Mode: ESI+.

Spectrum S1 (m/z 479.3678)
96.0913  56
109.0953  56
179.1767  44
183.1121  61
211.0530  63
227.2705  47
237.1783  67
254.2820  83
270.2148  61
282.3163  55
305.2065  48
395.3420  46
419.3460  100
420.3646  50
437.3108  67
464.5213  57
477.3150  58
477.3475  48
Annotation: Losses from the precursor: C2H4O2 to 419.3460. No confident formula. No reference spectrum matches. Retention time: 8.6 min.

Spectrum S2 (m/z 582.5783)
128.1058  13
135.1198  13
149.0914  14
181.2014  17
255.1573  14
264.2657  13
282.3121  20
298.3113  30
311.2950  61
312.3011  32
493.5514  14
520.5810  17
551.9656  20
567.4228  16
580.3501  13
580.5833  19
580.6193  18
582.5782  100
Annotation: Small ions: 149.0914 C5H13N2O3+. Candidate ion formulas, none certain: C37H76NO3+ (40% of fragment height). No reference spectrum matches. Retention time: 11.2 min.

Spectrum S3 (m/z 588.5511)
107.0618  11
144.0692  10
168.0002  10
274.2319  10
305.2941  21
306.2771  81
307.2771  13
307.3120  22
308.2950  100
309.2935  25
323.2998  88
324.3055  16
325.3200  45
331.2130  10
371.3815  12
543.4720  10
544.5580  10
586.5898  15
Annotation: Losses from the precursor: CO2 to 544.5580. No confident formula. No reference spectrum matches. Retention time: 11.3 min.

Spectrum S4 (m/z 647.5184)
121.1008  13 [C9H13+]
124.0843  8
125.0842  22
177.1621  8
193.1629  9
207.9134  8
252.2684  25 [C17H34N+]
264.2667  100 [C18H34N+]
265.2687  19
279.2906  8
282.2782  34 [C18H36NO+]
283.2751  10 [C17H35N2O+]
585.5016  8
586.4992  9
587.5043  9
632.6385  18
645.5184  16
647.5280  20
Annotation: A weak lead: HexCer 29:1;O2, C35H67NO8, [M+NH4]+. (p = 0.62). Retention time: 11.5 min.

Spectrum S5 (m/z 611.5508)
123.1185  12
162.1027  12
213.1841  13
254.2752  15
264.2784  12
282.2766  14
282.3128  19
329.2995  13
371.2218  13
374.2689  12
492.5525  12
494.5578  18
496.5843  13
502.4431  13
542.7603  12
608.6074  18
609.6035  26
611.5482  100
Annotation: Ion formula probably C38H72N2NaO2+. This ion alone may not settle the call. Retention time: 12.0 min.

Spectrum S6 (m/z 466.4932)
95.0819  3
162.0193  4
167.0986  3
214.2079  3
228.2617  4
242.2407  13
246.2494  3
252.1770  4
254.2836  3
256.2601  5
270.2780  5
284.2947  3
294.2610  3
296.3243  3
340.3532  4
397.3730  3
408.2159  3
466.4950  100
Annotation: No confident formula. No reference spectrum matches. Retention time: 12.5 min.

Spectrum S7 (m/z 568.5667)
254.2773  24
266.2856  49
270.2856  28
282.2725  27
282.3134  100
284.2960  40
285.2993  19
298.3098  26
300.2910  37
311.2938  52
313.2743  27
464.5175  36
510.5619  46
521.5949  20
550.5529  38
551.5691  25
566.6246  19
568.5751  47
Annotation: Ion formula C36H74NO3+; adduct and structure open. Retention time: 12.9 min.

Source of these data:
Organism listed for the study: Pseudomonas aeruginosa group
Instrument: maXis
Sample: health: cystic fibrosis; setting: pH 5; material: sputum culture in artificial CF medium
Study: WinCF pH Experiments
Accession: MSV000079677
